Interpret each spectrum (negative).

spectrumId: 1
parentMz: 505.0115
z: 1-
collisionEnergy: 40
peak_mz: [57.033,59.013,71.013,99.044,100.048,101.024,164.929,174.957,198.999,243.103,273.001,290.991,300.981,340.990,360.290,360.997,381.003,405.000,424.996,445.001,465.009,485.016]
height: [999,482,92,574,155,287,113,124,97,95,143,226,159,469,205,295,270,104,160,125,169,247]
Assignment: No confident match or formula. The spectrum may be mixed. Eluted at 6.4 min.

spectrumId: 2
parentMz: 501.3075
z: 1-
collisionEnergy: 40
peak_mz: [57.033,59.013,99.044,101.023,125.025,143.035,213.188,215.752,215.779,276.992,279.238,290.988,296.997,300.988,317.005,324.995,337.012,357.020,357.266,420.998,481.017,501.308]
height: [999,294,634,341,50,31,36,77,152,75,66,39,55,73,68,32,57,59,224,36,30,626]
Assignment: Unassigned. Eluted at 6.4 min.

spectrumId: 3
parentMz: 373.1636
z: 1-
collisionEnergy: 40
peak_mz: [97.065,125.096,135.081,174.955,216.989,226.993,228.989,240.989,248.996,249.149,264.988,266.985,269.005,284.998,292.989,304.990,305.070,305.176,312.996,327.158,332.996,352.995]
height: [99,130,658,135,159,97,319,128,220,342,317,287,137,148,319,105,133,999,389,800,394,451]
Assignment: Best ion formula, uncertain: C19H26NaO6-. This ion alone may not settle the call. The spectrum may be mixed. Eluted at 6.4 min.

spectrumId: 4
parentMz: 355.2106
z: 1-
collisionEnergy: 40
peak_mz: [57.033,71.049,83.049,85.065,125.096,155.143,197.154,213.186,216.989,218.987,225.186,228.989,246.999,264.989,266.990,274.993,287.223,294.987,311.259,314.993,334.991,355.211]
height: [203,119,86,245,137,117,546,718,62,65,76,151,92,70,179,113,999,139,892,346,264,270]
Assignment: Best ion formula, uncertain: C17H32NaO6-. This ion alone may not settle the call. The spectrum may be mixed. Eluted at 6.4 min.

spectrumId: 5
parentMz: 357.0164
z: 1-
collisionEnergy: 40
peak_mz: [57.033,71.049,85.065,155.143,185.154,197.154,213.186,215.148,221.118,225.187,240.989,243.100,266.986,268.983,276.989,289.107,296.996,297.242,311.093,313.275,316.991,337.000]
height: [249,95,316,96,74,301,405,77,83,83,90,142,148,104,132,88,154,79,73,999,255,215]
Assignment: Unassigned. The spectrum may be mixed. Eluted at 6.4 min.

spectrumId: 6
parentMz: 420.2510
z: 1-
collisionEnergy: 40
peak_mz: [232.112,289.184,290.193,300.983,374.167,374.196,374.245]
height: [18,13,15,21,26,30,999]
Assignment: Best ion formula, uncertain: C22H34N3O5-. This ion alone may not settle the call. Eluted at 6.4 min.

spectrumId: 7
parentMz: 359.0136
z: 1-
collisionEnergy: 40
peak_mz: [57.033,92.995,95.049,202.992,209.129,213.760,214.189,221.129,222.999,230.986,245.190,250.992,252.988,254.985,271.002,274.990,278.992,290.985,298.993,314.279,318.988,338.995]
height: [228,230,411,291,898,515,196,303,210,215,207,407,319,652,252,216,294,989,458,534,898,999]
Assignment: Not annotated. The spectrum may be mixed. Eluted at 6.4 min.

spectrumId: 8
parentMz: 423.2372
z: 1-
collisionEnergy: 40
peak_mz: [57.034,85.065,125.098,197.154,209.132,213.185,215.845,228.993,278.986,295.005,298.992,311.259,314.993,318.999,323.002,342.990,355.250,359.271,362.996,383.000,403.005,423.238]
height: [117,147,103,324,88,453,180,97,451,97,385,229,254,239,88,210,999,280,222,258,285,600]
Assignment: Unassigned. The spectrum may be mixed. Eluted at 6.4 min.

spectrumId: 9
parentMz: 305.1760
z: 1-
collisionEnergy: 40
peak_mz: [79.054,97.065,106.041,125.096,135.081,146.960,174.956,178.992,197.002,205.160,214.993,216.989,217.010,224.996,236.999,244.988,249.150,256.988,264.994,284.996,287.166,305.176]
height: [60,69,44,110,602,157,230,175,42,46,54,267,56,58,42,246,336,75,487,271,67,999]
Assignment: Unassigned. The spectrum may be mixed. Eluted at 6.4 min.

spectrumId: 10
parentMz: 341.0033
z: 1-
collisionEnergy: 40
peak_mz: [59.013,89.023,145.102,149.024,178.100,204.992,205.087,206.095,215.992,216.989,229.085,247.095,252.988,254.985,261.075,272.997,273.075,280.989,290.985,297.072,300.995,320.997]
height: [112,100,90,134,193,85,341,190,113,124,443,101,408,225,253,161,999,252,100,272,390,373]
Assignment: Unknown. The spectrum may be mixed. Eluted at 6.4 min.

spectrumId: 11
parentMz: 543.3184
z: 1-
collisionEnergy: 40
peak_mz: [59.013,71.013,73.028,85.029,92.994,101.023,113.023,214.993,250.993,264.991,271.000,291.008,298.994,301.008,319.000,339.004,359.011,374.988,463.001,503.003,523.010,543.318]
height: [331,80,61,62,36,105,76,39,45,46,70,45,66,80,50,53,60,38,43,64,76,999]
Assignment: Unassigned. The spectrum may be mixed. Eluted at 6.4 min.

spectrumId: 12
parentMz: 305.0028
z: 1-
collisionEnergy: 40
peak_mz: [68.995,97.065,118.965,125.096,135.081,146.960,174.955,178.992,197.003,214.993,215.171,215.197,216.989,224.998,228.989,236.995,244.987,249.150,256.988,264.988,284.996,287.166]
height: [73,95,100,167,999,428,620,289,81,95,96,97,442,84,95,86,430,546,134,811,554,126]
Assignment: No confident match or formula. The spectrum may be mixed. Eluted at 6.4 min.

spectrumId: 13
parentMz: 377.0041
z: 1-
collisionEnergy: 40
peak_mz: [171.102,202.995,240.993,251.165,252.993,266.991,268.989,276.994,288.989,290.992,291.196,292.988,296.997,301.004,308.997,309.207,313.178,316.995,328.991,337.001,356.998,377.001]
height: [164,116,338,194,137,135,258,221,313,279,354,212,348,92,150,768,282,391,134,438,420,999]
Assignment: Unknown. The spectrum may be mixed. Eluted at 6.4 min.

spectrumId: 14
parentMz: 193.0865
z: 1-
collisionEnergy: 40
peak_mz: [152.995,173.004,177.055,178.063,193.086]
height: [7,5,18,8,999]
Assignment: C11H13O3-; most likely C11H14O3 as [M-H]-. No structure assigned. This scan alone may not settle the call. (p = 0.84). Eluted at 6.4 min.
Annotated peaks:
193.086: C11H13O3- precursor
178.063: C10H10O3-•
177.055: C10H9O3- (CH4 lost)

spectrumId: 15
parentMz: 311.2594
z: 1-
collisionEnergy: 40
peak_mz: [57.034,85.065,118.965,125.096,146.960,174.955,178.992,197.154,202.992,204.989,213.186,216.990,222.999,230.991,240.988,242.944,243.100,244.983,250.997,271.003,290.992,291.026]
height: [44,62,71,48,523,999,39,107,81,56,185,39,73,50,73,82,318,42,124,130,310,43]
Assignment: C19H35O3-; most likely C19H36O3 as [M-H]-. No structure assigned. Some main peaks are unassigned, so the spectrum may be mixed. The spectrum may be mixed. Eluted at 6.4 min.

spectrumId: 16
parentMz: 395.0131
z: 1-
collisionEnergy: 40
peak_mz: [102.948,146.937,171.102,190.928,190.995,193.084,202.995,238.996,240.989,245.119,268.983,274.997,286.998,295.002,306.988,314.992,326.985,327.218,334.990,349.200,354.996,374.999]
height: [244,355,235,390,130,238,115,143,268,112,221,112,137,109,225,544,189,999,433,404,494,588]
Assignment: Precursor loses C2H4O2 to 334.990. The spectrum may be mixed. Eluted at 6.4 min.

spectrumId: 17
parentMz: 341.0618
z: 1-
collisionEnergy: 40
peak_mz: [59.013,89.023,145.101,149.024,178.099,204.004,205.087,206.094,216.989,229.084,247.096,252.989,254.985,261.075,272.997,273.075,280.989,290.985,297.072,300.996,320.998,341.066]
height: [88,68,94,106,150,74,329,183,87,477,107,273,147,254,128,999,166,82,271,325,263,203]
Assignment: Unassigned. The spectrum may be mixed. Eluted at 6.4 min.

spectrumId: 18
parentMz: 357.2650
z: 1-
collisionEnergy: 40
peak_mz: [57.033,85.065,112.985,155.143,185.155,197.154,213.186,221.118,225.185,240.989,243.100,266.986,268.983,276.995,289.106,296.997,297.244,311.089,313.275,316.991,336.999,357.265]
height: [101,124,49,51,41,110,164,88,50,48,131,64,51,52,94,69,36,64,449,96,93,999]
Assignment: Unknown. Eluted at 6.4 min.

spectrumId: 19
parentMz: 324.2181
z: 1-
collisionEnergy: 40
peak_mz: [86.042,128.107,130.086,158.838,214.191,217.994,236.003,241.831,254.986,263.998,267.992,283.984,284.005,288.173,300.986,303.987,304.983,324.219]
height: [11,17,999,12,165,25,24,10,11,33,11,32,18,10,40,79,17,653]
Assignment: Tentative formulas, best first: C18H30NO4- (score 0.40, explains 32%). Eluted at 6.4 min.

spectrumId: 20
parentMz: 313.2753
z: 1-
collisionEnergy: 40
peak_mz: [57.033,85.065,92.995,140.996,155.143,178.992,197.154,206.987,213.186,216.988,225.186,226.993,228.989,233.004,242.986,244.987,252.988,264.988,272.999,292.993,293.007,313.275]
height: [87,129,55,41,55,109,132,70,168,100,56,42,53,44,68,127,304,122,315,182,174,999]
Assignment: No confident match or formula. The spectrum may be mixed. Eluted at 6.4 min.

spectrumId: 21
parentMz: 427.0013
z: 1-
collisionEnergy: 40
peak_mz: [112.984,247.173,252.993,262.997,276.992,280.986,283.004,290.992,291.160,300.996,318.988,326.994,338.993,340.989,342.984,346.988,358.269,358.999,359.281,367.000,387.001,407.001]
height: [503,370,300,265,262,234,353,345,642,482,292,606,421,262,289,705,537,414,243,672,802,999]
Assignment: Unassigned. The spectrum may be mixed. Eluted at 6.4 min.

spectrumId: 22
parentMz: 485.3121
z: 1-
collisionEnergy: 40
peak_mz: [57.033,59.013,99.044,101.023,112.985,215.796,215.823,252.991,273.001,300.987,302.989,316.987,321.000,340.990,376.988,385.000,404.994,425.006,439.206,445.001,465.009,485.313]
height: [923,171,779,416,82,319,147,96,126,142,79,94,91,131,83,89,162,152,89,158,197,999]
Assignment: Tentative formulas, best first: C26H45O8- (score 0.30, explains 33%). The spectrum may be mixed. Eluted at 6.4 min.

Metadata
Organism or sample type: Triticum aestivum
MS platform: Thermo Q Exactive HF-X Orbitrap
Study design: Two high-quality wheat cultivars with different processing quality were compared by untargeted metabolomics of mature grains. The design compares cultivar ZM7698 with ZM22 (the control), with six replicates each, in positive and negative ionisation modes.
Method: negative polarity, C18
Extract: 80% methanol
Strain: Zhengmai 7698
Material: grain
This injection: chromatography: Reversed phase; Thermo Hypersil GOLD C18 (100 x 2.1mm, 1.9um)
Study: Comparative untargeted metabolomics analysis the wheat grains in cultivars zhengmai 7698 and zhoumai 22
